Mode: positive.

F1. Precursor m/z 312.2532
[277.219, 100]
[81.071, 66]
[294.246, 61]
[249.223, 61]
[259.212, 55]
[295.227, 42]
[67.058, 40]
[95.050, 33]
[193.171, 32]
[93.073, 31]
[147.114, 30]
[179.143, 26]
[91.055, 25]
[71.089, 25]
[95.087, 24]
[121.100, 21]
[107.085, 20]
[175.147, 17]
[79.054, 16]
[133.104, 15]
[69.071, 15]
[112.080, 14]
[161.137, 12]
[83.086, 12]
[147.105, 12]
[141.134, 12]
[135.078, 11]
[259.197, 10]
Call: Ion formula C18H34NO3+; adduct and structure open. RT = 370 s

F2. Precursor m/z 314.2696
[279.234, 100] C18H31O2+ (H2O + NH3 lost)
[109.103, 93] C8H13+
[67.055, 88] C5H7+
[81.072, 82]
[95.086, 73] C7H11+
[93.072, 68]
[127.109, 66]
[155.108, 63] C9H15O2+
[57.073, 63]
[79.054, 62] C6H7+
[123.119, 53]
[296.254, 45]
[107.085, 43] C8H11+
[91.055, 43] C7H7+
[172.132, 42] C9H18NO2+
[119.087, 40]
[243.207, 36]
[121.099, 36]
[135.114, 34]
[55.054, 32] C4H7+
[159.125, 31]
[139.113, 26] C9H15O+
[177.167, 25]
[243.215, 24]
[169.121, 24]
[83.086, 24] C6H11+
[69.072, 23]
[153.127, 23] C10H17O+
Call: Ion formula C18H36NO3+; adduct and structure open. This scan alone may not settle the call. RT = 370 s

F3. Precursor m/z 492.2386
[492.240, 100] C29H34NO6+ (precursor)
[163.076, 83] C10H11O2+
[107.049, 36] C7H7O+
[133.064, 30] C9H9O+
[145.064, 24] C10H9O+
[325.142, 22] C20H21O4+
[457.201, 16] C29H29O5+ (H2O + NH3 lost)
[105.069, 14] C8H9+
[189.092, 13] C12H13O2+
[159.079, 13] C11H11O+
[265.123, 12] C18H17O2+
[277.123, 9] C19H17O2+
[339.162, 9]
[251.110, 8]
[147.082, 8]
[121.065, 7] C8H9O+
[177.088, 6]
[307.139, 6]
[207.102, 6] C12H15O3+
[269.117, 6] C17H17O3+
[115.054, 5] C9H7+
[131.085, 5] C10H11+
[119.049, 5] C8H7O+
[239.111, 5]
[91.054, 5] C7H7+
[131.048, 4] C9H7O+
[191.089, 4]
[295.137, 4]
Call: Ion C29H34NO6+, likely [M+NH4]+ of C29H30O6; structure open. RT = 370 s.
Ranked candidates for C29H30O6 [M+NH4]+: c1ccc(OCC2CO2)c(Cc2cccc(Cc3ccccc3OCC3CO3)c2OCC2CO2)c1 (0.09); CC(c1ccc(OCC2CO2)cc1)(c1ccc(OCC2CO2)cc1)c1ccc(OCC2CO2)cc1 (0.06); c1cc(OCC2CO2)ccc1Cc1ccc(Cc2ccc(OCC3CO3)cc2)c(OCC2CO2)c1 (0.04); not listed (0.81)

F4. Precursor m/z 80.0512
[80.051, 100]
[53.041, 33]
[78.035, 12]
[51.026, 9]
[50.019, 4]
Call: Ion formula C5H6N+; adduct and structure open. RT = 371 s

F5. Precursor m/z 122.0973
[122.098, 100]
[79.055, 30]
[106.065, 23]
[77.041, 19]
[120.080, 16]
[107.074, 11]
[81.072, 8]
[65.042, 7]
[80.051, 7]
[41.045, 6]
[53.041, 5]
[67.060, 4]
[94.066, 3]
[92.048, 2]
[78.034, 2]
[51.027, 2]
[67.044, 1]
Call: Mass differences fit C3H6 to 80.051, C2H7N to 77.041. Fragments with one fitting formula: 94.066 C6H8N+, 79.055 C6H7+, 78.034 C5H4N+. Formula: undetermined. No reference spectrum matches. RT = 371 s

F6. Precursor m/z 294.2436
[277.214, 100]
[95.086, 78] C7H11+
[105.069, 77] C8H9+
[135.116, 73] C10H15+
[79.054, 71] C6H7+
[93.069, 62] C7H9+
[153.124, 60]
[81.069, 59] C6H9+
[67.055, 52] C5H7+
[107.085, 44] C8H11+
[133.100, 43] C10H13+
[91.055, 41] C7H7+
[121.099, 37]
[119.086, 35] C9H11+
[55.055, 34] C4H7+
[109.101, 32] C8H13+
[97.064, 30] C6H9O+
[149.130, 29]
[123.079, 28] C8H11O+
[201.165, 27] C15H21+ (C3H11NO2 lost)
[173.128, 26]
[77.041, 24]
[83.086, 22] C6H11+
[69.070, 21] C5H9+
[109.064, 20] C7H9O+
[95.048, 18] C6H7O+
[71.048, 17] C4H7O+
[145.095, 16]
Call: Ion formula C18H32NO2+; adduct and structure open. RT = 372 s

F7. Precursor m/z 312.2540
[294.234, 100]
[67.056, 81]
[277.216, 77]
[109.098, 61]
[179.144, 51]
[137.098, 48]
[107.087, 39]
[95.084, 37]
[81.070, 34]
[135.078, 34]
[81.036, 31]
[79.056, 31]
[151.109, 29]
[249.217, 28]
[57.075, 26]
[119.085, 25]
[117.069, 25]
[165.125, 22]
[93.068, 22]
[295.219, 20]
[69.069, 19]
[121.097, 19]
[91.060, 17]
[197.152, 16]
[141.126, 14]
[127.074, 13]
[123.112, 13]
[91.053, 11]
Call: Tentative composition C18H34NO3+. Much of the strong signal is not assigned to this ion. RT = 373 s

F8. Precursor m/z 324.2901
[307.266, 100] C20H35O2+ (NH3 lost)
[67.057, 52]
[95.084, 52] C7H11+
[81.071, 51] C6H9+
[145.098, 39]
[271.245, 32]
[93.070, 31] C7H9+
[91.055, 31] C7H7+
[289.265, 24]
[46.069, 24]
[147.115, 20]
[109.102, 19] C8H13+
[135.118, 17] C10H15+
[57.072, 15]
[127.112, 12] C8H15O+
[121.097, 12]
[77.049, 9]
[137.128, 8]
[105.081, 7]
[79.053, 5] C6H7+
[87.045, 3]
[77.038, 3]
[71.050, 3]
Call: Ion C20H38NO2+, likely [M+NH4]+ of C20H34O2; structure open. RT = 373 s

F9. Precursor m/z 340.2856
[305.248, 100] C20H33O2+ (H2O + NH3 lost)
[323.266, 50]
[147.119, 25]
[322.271, 21]
[93.070, 21] C7H9+
[295.213, 17]
[73.029, 16] C3H5O2+
[323.242, 10]
[322.291, 10]
[80.051, 10]
[109.101, 9] C8H13+
[89.059, 8]
[91.058, 7]
[57.073, 7]
[136.118, 7]
[133.087, 7]
[295.199, 7]
[123.116, 6] C9H15+
[99.080, 6] C6H11O+
[97.066, 6] C6H9O+
[207.173, 6] C14H23O+
[81.036, 5]
[81.072, 5]
[79.055, 5] C6H7+
[69.070, 5] C5H9+
[151.111, 5] C10H15O+
[133.102, 4] C10H13+
[119.085, 4] C9H11+
Call: Tentative composition C20H38NO3+. RT = 373 s

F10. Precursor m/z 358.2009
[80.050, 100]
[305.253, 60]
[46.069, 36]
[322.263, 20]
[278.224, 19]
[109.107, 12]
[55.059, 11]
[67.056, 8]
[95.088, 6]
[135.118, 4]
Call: Tentative composition C21H28NO4+. This scan alone may not settle the call. Much of the strong signal is not assigned to this ion. RT = 373 s

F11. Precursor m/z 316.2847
[281.248, 100] C18H33O2+ (H2O + NH3 lost)
[81.071, 74] C6H9+
[95.088, 73]
[147.117, 61] C11H15+
[263.230, 61]
[267.203, 55]
[109.102, 51] C8H13+
[67.056, 51] C5H7+
[203.185, 48]
[83.085, 46] C6H11+
[97.103, 44]
[165.133, 43]
[245.220, 41]
[79.055, 38] C6H7+
[175.147, 37]
[189.171, 36]
[55.057, 35]
[119.087, 35] C9H11+
[97.066, 31] C6H9O+
[43.058, 29]
[163.149, 29] C12H19+
[151.111, 28] C10H15O+
[298.276, 26] C18H36NO2+ (H2O lost)
[263.255, 24]
[57.071, 24] C4H9+
[121.101, 23] C9H13+
[69.073, 22]
[133.102, 22] C10H13+
Call: Tentative composition C18H38NO3+. RT = 373 s

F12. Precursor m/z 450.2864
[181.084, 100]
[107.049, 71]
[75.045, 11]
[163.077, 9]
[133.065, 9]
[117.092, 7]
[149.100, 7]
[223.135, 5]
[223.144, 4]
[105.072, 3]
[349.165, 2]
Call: Ion C25H40NO6+, likely [M+NH4]+ of C25H36O6; structure open. Much of the strong signal is not assigned to this ion. RT = 373 s

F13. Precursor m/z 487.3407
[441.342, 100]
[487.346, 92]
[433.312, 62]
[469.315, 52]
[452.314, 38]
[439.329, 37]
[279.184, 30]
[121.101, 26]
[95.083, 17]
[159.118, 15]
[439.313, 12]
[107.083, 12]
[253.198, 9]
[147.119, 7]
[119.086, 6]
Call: Tentative composition C30H47O5+. This scan alone may not settle the call. RT = 374 s

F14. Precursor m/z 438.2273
[163.075, 100] C10H11O2+
[107.050, 55] C7H7O+
[181.086, 54] C10H13O3+
[91.056, 27]
[197.090, 9]
[197.102, 9]
[145.062, 7]
[57.036, 5]
Call: Tentative composition C26H32NO5+. RT = 375 s

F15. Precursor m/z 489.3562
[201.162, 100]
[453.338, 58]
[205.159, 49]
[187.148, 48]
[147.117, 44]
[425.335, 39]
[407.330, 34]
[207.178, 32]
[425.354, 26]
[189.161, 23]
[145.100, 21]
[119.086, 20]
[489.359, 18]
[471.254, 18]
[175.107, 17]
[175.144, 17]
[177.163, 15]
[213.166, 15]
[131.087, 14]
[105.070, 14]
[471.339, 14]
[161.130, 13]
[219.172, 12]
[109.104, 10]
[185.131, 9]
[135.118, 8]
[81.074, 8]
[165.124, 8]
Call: Ion formula C30H49O5+; adduct and structure open. This scan alone may not settle the call. RT = 375 s

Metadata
Source given for the study: unidentified soil organisms
Acquired on: TripleTOF 5600
Sample: method: positive mode, TripleTOF 5600; material: soil
Title: Nitrogen deposition soil samples
MassIVE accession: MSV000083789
